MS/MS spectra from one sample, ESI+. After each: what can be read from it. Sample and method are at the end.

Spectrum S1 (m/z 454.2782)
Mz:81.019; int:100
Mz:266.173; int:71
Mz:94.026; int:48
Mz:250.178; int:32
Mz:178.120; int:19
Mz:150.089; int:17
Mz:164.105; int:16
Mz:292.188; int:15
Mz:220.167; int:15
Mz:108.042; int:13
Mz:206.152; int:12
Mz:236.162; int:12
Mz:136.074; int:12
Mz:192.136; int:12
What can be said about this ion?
Ion formula probably C22H41NNaO7+. tR 6.9 min.
Fragment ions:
- 81.019 CH5O4+
- 94.026 C3H5NNaO+
- 108.042 C4H7NNaO+
- 136.074 C6H11NNaO+
- 150.089 C7H13NNaO+
- 164.105 C8H15NNaO+
- 178.120 C9H17NNaO+
- 192.136 C10H19NNaO+
- 206.152 C11H21NNaO+
- 220.167 C12H23NNaO+
- 236.162 C12H23NNaO2+
- 250.178 C13H25NNaO2+
- 266.173 C13H25NNaO3+
- 292.188 C15H27NNaO3+

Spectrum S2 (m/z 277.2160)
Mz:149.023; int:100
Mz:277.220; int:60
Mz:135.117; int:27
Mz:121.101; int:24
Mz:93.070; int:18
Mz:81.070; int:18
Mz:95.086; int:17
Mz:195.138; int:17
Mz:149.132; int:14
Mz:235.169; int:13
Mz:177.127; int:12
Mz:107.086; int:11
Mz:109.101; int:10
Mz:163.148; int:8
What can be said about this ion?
Neutral losses: C3H6 to 235.169. Small ions: 163.148 C12H19+, 109.101 C8H13+, 107.086 C8H11+, 95.086 C7H11+, 93.070 C7H9+, 81.070 C6H9+. tR 6.8 min.

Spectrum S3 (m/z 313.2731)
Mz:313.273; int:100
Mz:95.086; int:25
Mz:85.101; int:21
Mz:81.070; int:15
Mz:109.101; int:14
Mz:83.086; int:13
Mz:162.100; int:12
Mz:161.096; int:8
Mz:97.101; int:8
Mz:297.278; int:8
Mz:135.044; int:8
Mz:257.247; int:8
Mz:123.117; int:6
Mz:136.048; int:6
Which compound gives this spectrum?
A weak lead: MG 16:0, C19H38O4, [M+H-H2O]+. tR 7.2 min.
Fragment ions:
- 81.070 C6H9+
- 83.086 C6H11+
- 85.101 C6H13+
- 95.086 C7H11+
- 97.101 C7H13+
- 109.101 C8H13+
- 257.247 C16H33O2+
- 313.273 precursor

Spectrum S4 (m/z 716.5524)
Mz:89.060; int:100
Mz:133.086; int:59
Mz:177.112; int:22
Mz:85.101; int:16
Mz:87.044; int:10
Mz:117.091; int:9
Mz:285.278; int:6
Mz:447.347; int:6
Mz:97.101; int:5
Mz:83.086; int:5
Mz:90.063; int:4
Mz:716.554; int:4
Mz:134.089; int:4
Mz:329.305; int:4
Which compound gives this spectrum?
C36H78NO12+; most likely C36H74O12 as [M+NH4]+. No structure assigned. Class: Organooxygen compounds. tR 7.2 min.
Fragment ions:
- 83.086 C6H11+
- 85.101 C6H13+
- 87.044 C4H7O2+
- 89.060 C4H9O2+
- 97.101 C7H13+
- 117.091 C6H13O2+
- 133.086 C6H13O3+
- 177.112 C8H17O4+
- 285.278 C18H37O2+
- 716.554 precursor
Structure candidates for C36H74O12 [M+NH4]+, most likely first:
- CCCCCCCCCCCCCCOCCOCCOCCOCCOCCOCCOCCOCCOCCOCCOCCO, p=0.46
- something else, p=0.54

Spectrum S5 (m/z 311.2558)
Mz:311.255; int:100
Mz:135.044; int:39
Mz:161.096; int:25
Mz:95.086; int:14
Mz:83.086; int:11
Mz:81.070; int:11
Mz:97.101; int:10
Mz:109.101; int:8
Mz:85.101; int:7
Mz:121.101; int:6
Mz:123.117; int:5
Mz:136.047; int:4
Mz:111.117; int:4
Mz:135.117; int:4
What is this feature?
C17H36NaO3+; most likely C17H36O3 as [M+Na]+. No structure assigned. This ion alone may not settle the call. tR 7.0 min.
Fragment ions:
- 81.070 C6H9+
- 83.086 C6H11+
- 85.101 C6H13+
- 95.086 C7H11+
- 97.101 C7H13+
- 109.101 C8H13+
- 111.117 C8H15+
- 311.255 precursor

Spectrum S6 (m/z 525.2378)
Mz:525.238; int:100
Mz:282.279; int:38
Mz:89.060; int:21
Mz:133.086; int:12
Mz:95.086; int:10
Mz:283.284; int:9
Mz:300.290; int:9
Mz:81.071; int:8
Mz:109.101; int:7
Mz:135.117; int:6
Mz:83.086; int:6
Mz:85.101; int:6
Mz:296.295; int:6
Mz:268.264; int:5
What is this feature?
Small ions: 109.101 C8H13+, 95.086 C7H11+, 89.060 C4H9O2+, 85.101 C6H13+, 83.086 C6H11+. Commonly read as 89.060 (polyethylene glycol unit), though other structures fit. tR 7.2 min.

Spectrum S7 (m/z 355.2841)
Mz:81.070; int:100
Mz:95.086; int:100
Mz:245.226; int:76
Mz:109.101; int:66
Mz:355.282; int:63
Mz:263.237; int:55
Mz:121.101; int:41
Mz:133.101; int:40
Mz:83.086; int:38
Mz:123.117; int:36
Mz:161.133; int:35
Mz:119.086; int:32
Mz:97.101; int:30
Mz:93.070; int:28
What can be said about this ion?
C21H39O4+; most likely C21H38O4 as [M+H]+. No structure assigned. tR 7.0 min.
Fragment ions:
- 81.070 C6H9+
- 83.086 C6H11+
- 93.070 C7H9+
- 95.086 C7H11+
- 97.101 C7H13+
- 109.101 C8H13+
- 119.086 C9H11+
- 133.101 C10H13+
- 161.133 C12H17+
- 245.226 C18H29+
- 263.237 C18H31O+
- 355.282 precursor

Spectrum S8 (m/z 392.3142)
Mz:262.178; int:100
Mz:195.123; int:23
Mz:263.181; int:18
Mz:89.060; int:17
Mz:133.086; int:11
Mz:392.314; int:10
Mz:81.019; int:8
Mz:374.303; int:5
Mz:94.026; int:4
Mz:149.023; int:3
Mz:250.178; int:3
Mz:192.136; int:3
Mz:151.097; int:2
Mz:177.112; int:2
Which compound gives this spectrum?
Ion formula probably C22H43NNaO3+. tR 7.0 min.
Fragment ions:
- 262.178 C14H25NNaO2+
- 374.303 C22H41NNaO2+
- 392.314 precursor

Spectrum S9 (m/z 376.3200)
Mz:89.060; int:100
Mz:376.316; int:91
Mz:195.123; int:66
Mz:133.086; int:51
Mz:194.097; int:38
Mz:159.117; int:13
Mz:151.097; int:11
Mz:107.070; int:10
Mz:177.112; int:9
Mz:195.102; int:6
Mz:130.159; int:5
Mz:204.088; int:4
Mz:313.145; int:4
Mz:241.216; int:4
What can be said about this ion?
Small ions: 159.117 C12H15+, 133.086 C6H13O3+, 130.159 C8H20N+, 107.070 C4H11O3+, 89.060 C4H9O2+. Commonly read as 133.086 (polyethylene glycol unit), 89.060 (polyethylene glycol unit), though other structures fit. tR 6.9 min.

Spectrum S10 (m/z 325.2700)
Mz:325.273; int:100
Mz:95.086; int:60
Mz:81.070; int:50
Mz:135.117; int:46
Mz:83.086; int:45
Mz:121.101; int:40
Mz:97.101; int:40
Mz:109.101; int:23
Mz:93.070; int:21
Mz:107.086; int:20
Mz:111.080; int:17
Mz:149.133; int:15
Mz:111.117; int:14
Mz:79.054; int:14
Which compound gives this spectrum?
Small ions: 111.117 C8H15+, 109.101 C8H13+, 107.086 C8H11+, 97.101 C7H13+, 95.086 C7H11+, 93.070 C7H9+, 83.086 C6H11+, 81.070 C6H9+, 79.054 C6H7+. tR 7.0 min.

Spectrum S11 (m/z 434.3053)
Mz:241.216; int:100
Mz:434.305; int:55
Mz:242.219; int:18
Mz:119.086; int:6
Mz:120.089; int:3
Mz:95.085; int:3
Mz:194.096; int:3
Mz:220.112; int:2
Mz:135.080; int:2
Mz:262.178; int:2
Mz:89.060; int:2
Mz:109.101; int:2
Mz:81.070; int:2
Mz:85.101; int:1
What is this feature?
Tentative formulas, best first: C29H40NO2+ (72% of fragment height). Assuming C29H40NO2+: peaks explained: 241.216 C15H29O2+, 119.086 C9H11+. tR 7.0 min.

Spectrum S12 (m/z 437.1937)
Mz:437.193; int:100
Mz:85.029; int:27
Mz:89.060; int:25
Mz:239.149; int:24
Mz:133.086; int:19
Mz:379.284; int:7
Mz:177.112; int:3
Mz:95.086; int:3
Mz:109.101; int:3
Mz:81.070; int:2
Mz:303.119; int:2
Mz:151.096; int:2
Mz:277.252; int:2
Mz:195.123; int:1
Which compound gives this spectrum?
Ion formula probably C24H30NaO6+. This ion alone may not settle the call. tR 7.0 min.
Fragment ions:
- 81.070 C6H9+
- 85.029 C4H5O2+
- 95.086 C7H11+
- 109.101 C8H13+
- 151.096 C6H15O4+
- 195.123 C8H19O5+
- 239.149 C10H23O6+
- 303.119 C15H20NaO5+
- 437.193 precursor

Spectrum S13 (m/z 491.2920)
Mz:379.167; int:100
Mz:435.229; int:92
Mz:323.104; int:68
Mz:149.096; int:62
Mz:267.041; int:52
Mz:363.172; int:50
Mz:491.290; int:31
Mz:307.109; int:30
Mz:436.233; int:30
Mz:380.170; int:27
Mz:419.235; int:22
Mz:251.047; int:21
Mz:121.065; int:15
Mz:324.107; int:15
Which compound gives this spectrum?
C28H44O5P+; most likely C28H43O5P as [M+H]+. No structure assigned. tR 7.0 min.
Fragment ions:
- 121.065 C8H9O+
- 149.096 C10H13O+
- 251.047 C12H12O4P+
- 267.041 C12H12O5P+
- 307.109 C16H20O4P+
- 323.104 C16H20O5P+
- 363.172 C20H28O4P+
- 379.167 C20H28O5P+
- 419.235 C24H36O4P+
- 435.229 C24H36O5P+
- 491.290 precursor

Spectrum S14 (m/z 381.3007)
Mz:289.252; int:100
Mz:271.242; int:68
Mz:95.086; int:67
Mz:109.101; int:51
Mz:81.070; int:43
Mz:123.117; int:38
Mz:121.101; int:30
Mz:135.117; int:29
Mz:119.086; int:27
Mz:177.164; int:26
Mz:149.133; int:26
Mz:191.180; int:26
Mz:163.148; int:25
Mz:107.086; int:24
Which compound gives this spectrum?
C23H41O4+; most likely C23H40O4 as [M+H]+. No structure assigned. tR 6.9 min.
Fragment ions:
- 81.070 C6H9+
- 95.086 C7H11+
- 107.086 C8H11+
- 109.101 C8H13+
- 119.086 C9H11+
- 163.148 C12H19+
- 177.164 C13H21+
- 191.180 C14H23+
- 271.242 C20H31+
- 289.252 C20H33O+

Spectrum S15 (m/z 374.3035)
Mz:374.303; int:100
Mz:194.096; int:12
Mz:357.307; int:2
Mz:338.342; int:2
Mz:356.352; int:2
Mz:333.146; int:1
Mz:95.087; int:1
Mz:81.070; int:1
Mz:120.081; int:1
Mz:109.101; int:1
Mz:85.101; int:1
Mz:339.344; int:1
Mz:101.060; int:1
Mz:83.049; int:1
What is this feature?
Ion formula probably C24H40NO2+. A better scan would help confirm this. tR 7.0 min.

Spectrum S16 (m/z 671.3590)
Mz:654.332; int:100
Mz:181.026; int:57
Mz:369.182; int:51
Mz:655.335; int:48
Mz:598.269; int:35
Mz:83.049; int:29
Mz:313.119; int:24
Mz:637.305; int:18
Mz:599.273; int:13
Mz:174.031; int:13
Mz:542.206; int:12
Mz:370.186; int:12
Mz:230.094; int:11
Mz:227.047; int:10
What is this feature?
Neutral losses: NH3 to 654.332. Small ions: 83.049 C5H7O+. tR 7.0 min.

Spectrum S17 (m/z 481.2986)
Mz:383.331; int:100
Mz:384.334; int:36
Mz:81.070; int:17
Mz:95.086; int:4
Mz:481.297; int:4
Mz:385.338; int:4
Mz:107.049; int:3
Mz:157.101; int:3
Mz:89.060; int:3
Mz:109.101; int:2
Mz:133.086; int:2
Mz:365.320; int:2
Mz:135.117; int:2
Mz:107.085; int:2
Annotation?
Tentatively CC(C)CCCC(C)C1CCC2C3C(=O)C=C4CC(OS(=O)(=O)O)CCC4(C)C3CCC12C or a related isomer (C27H44O5S, [M+H]+). Class: Steroids and steroid derivatives. tR 6.8 min.
Fragment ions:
- 81.070 C6H9+
- 95.086 C7H11+
- 383.331 C27H43O+
- 481.297 precursor
Structure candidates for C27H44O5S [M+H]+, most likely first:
- CC(C)CCCC(C)C1CCC2C3C(=O)C=C4CC(OS(=O)(=O)O)CCC4(C)C3CCC12C, p=0.37
- CC(C)CCCC(C)C1CCC2C3CC(=O)C4=CC(OS(=O)(=O)O)CCC4(C)C3CCC12C (in silico), p=0.03
- something else, p=0.60

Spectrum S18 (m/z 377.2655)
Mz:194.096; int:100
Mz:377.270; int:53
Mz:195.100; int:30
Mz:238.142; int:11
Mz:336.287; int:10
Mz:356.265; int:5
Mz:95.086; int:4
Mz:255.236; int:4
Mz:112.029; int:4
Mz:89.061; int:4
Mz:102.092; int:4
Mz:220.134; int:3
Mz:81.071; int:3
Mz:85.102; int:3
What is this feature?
Ion formula C21H38NaO4+; adduct and structure open. This ion alone may not settle the call. tR 7.1 min.

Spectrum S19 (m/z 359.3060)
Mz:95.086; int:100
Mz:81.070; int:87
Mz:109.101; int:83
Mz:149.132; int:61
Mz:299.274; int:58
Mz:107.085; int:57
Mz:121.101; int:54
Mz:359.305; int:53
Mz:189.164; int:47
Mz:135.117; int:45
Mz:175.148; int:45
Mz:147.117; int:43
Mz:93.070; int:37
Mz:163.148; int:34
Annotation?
Tentative formulas, best first: C23H39N2O+ (96% of fragment height). Top candidate: [M+H]+ of C23H38N2O. Assuming C23H39N2O+: main product ions: 299.274 C22H35+, 189.164 C14H21+, 175.148 C13H19+, 163.148 C12H19+, 147.117 C11H15+, 109.101 C8H13+, 107.085 C8H11+, 95.086 C7H11+, 93.070 C7H9+, 81.070 C6H9+. tR 6.8 min.

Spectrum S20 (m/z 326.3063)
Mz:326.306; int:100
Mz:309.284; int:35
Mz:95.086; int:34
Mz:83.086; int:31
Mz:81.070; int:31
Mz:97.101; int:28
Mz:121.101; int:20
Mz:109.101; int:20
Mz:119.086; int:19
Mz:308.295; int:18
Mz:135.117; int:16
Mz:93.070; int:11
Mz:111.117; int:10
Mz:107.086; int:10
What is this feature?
Ion formula C20H40NO2+; adduct and structure open. Class: Organonitrogen compounds. tR 6.9 min.
Fragment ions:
- 81.070 C6H9+
- 83.086 C6H11+
- 93.070 C7H9+
- 95.086 C7H11+
- 97.101 C7H13+
- 107.086 C8H11+
- 109.101 C8H13+
- 111.117 C8H15+
- 119.086 C9H11+
- 308.295 C20H38NO+
- 326.306 precursor

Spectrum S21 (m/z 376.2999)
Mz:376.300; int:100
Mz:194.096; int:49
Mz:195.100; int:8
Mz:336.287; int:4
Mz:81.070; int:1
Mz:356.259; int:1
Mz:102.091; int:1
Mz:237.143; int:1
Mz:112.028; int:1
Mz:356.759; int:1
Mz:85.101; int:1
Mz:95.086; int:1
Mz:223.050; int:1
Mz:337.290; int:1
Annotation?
Ion formula probably C27H38N+. tR 7.2 min.
Fragment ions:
- 194.096 C14H12N+
- 376.300 precursor

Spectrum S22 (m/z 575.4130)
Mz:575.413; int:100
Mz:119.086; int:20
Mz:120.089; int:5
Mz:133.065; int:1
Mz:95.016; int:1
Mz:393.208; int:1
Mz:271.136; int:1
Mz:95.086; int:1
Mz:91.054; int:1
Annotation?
C29H60NaO9+; most likely C29H60O9 as [M+Na]+. No structure assigned. Class: Organooxygen compounds. This ion alone may not settle the call. tR 6.8 min.
Fragment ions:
- 119.086 C9H11+
- 133.065 C9H9O+
- 575.413 precursor

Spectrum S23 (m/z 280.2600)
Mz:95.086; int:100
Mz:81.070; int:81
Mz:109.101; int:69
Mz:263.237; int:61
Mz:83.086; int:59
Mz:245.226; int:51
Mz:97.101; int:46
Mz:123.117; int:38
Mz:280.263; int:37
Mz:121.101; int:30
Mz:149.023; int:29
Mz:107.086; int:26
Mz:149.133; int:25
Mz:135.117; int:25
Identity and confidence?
No confident match or formula. tR 6.8 min.

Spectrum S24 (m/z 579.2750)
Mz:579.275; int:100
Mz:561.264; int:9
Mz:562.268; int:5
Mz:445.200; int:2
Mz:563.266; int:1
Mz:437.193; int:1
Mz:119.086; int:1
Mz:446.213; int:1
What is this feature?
Neutral losses: H2O to 561.264. Small ions: 119.086 C9H11+. tR 6.8 min.

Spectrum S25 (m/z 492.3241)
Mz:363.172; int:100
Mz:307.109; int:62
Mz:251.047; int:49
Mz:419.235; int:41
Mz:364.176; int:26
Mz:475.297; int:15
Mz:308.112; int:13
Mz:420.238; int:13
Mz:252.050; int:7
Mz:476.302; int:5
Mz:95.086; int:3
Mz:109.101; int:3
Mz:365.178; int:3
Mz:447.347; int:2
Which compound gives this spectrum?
Tentatively bis(2,4-ditert-butylphenyl) hydrogen phosphate, CC(C)(C)c1ccc(OP(=O)(O)Oc2ccc(C(C)(C)C)cc2C(C)(C)C)c(C(C)(C)C)c1 (C28H43O4P, [M+NH4]+). Class: Organic phosphoric acids and derivatives. tR 7.0 min.
Fragment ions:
- 251.047 C12H12O4P+
- 307.109 C16H20O4P+
- 363.172 C20H28O4P+
- 419.235 C24H36O4P+
- 475.297 C28H44O4P+
Structure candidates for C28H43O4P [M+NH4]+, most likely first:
- bis(2,4-ditert-butylphenyl) hydrogen phosphate, CC(C)(C)c1ccc(OP(=O)(O)Oc2ccc(C(C)(C)C)cc2C(C)(C)C)c(C(C)(C)C)c1, p=0.63
- bis(2,6-ditert-butylphenyl) hydrogen phosphate, CC(C)(C)c1cccc(C(C)(C)C)c1OP(=O)(O)Oc1c(C(C)(C)C)cccc1C(C)(C)C, p=0.04
- bis(3,5-ditert-butylphenyl) hydrogen phosphate, CC(C)(C)c1cc(OP(=O)(O)Oc2cc(C(C)(C)C)cc(C(C)(C)C)c2)cc(C(C)(C)C)c1, p=0.03
- something else, p=0.30

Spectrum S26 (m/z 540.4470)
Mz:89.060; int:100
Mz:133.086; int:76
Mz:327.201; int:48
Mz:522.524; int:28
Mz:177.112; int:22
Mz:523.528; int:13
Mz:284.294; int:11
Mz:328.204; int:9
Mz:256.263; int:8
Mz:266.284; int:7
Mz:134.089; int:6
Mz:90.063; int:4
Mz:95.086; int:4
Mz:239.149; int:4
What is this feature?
Tentatively CCCCCCCCCCCCCCOCCOCCOCCOCCOCCOCCOCCO or a related isomer (C28H58O8, [M+NH4]+). Class: Organooxygen compounds. tR 7.2 min.
Fragment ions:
- 95.086 C7H11+
- 256.263 C16H34NO+
- 266.284 C18H36N+
- 284.294 C18H38NO+
- 327.201 C14H31O8+
Structure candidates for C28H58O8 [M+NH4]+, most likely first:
- CCCCCCCCCCCCCCOCCOCCOCCOCCOCCOCCOCCO, p=0.57
- something else, p=0.43

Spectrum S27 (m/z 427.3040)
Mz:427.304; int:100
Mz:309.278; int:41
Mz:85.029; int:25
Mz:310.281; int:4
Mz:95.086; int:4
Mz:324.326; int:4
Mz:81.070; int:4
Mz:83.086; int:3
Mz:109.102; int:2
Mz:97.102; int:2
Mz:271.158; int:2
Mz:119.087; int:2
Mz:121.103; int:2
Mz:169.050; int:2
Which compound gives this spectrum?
C22H44NaO6+; most likely C22H44O6 as [M+Na]+. No structure assigned. Class: Glycerolipids. This ion alone may not settle the call. tR 6.9 min.
Fragment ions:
- 81.070 C6H9+
- 83.086 C6H11+
- 85.029 C4H5O2+
- 95.086 C7H11+
- 97.102 C7H13+
- 109.102 C8H13+
- 309.278 C20H37O2+
- 427.304 precursor

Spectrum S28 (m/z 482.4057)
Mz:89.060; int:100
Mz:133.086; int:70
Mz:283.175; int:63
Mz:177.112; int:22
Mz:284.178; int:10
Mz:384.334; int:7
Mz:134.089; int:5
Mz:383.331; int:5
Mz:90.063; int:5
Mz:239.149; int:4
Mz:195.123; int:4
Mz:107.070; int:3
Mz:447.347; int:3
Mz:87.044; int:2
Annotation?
C25H56NO7+; most likely C25H52O7 as [M+NH4]+. No structure assigned. tR 6.8 min.
Fragment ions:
- 195.123 C8H19O5+
- 239.149 C10H23O6+
- 283.175 C12H27O7+
Structure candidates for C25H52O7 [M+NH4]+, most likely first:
- CCCCCCCCCCCCCOCCOCCOCCOCCOCCOCCO, p=0.13
- CCCCCCCCCCCC(C)OCCOCCOCCOCCOCCOCCO (in silico), p=0.07
- something else, p=0.80

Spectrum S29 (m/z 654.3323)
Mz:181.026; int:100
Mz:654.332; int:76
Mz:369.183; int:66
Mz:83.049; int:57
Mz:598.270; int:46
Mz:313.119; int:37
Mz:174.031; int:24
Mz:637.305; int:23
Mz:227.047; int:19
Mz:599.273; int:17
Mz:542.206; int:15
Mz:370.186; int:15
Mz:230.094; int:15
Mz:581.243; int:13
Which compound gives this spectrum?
Ion formula probably C33H54NO8P2+. tR 7.0 min.
Fragment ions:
- 83.049 C5H7O+
- 174.031 C6H9NO3P+
- 181.026 C5H10O5P+
- 227.047 C10H12O4P+
- 230.094 C10H17NO3P+
- 313.119 C15H22O5P+
- 369.183 C19H30O5P+
- 542.206 C25H38NO8P2+
- 581.243 C29H43O8P2+
- 598.270 C29H46NO8P2+
- 637.305 C33H51O8P2+
- 654.332 precursor

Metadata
Listed for the study as a whole: Homo sapiens, Propionibacterium acnes
Instrument: Q Exactive
Preparation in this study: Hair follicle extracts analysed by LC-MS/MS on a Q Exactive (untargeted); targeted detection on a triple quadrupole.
Dataset: hair follicles propimycin detection
Keywords: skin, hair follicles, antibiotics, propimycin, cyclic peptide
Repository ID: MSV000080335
